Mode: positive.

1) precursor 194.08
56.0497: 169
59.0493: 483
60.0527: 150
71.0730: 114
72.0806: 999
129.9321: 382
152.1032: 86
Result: Fragments with one fitting formula: 72.0806 C4H10N+, 59.0493 C3H7O+, 56.0497 C3H6N+. Retention time: 44 s.

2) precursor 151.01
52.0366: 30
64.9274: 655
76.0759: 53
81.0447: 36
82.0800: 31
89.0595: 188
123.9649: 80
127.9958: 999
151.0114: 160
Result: Unknown. Retention time: 54 s.

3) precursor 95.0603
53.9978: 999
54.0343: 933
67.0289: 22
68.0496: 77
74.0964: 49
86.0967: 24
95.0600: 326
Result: Fragments with one fitting formula: 68.0496 C4H6N+, 54.0343 C3H4N+. Retention time: 51 s.

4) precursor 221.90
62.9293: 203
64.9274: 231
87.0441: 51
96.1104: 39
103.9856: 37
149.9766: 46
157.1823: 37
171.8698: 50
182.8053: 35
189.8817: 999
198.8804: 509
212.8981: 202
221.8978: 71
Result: Reads as inorganic or metal-containing ion. (p = 0.80). Retention time: 48 s.

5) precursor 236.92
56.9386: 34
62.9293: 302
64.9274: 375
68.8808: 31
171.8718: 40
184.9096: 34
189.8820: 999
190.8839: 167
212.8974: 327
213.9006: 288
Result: Reads as inorganic or metal-containing ion. (p = 0.80). Retention time: 41 s.

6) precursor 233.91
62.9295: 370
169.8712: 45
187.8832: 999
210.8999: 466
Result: Reads as inorganic or metal-containing ion. (p = 0.80). Retention time: 32 s.

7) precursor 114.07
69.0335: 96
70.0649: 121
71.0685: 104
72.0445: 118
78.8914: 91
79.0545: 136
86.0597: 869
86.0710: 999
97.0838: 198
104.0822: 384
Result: Unknown. Retention time: 32 s.

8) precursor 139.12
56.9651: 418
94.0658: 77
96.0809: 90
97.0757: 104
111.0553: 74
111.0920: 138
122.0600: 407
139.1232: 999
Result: Unknown. Retention time: 30 s.

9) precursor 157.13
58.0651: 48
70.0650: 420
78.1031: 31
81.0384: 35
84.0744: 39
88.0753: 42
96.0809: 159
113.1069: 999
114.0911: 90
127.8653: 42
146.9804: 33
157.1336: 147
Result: Fragments with one fitting formula: 113.1069 C6H13N2+. Retention time: 39 s.

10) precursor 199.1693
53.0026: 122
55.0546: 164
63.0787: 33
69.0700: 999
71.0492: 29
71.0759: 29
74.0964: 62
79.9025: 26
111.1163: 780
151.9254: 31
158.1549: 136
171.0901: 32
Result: Fragments with one fitting formula: 111.1163 C8H15+, 69.0700 C5H9+, 55.0546 C4H7+. Retention time: 37 s.

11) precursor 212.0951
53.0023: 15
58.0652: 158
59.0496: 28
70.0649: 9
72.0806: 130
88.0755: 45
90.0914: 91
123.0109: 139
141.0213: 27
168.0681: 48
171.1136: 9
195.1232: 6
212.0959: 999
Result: Fragments with one fitting formula: 90.0914 C4H12NO+, 88.0755 C4H10NO+, 72.0806 C4H10N+, 70.0649 C4H8N+, 59.0496 C3H7O+, 58.0652 C3H8N+. Retention time: 32 s.

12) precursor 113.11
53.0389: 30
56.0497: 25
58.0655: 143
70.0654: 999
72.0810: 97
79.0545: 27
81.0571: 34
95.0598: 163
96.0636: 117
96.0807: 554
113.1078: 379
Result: No annotation. Retention time: 49 s.

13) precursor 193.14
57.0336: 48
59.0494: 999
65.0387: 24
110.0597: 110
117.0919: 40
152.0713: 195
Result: Unknown. Retention time: 50 s.

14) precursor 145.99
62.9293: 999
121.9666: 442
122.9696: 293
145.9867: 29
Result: Reads as inorganic or metal-containing ion. (p = 0.80). Retention time: 47 s.

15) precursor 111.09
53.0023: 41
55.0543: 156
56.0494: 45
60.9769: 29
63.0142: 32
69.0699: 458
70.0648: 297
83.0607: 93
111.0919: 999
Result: Fragments with one fitting formula: 70.0648 C4H8N+, 69.0699 C5H9+, 56.0494 C3H6N+, 55.0543 C4H7+. Commonly read as 70.0648 (proline immonium), though other structures fit. Retention time: 29 s.

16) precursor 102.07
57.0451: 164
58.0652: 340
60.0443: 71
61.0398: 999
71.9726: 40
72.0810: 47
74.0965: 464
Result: Unknown. Retention time: 47 s.

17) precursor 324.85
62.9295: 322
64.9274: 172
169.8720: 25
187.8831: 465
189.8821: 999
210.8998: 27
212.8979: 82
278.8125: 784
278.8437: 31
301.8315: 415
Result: Reads as inorganic or metal-containing ion. (p = 0.80). Retention time: 37 s.

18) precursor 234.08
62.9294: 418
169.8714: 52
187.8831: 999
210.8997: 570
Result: Reads as inorganic or metal-containing ion. (p = 0.80). Retention time: 54 s.

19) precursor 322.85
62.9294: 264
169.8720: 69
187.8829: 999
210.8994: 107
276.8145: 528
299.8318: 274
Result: Reads as inorganic or metal-containing ion. (p = 0.80). Retention time: 39 s.

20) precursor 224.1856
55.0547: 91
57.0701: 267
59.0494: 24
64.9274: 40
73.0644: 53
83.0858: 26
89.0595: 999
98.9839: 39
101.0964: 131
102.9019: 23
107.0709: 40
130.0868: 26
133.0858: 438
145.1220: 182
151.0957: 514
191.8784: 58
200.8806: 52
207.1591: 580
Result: No annotation. Retention time: 33 s.

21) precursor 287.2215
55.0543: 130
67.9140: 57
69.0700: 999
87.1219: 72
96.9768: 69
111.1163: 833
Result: Fragments with one fitting formula: 111.1163 C8H15+, 69.0700 C5H9+, 55.0543 C4H7+. Retention time: 44 s.

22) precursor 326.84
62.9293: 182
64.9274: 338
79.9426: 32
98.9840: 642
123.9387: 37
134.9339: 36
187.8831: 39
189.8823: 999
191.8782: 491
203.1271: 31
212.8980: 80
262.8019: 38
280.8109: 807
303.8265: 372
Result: Reads as inorganic or metal-containing ion. (p = 0.80). Retention time: 42 s.

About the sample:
Organism or sample type: Homo sapiens
Instrument: Q Exactive
Method: pHILIC, Q Exactive, positive mode MS/MS
Extract: chloroform/methanol/water (1:3:1)
Clinical group: resistant hypertension patients
Material: urine
Smoking: ExSmoker
Data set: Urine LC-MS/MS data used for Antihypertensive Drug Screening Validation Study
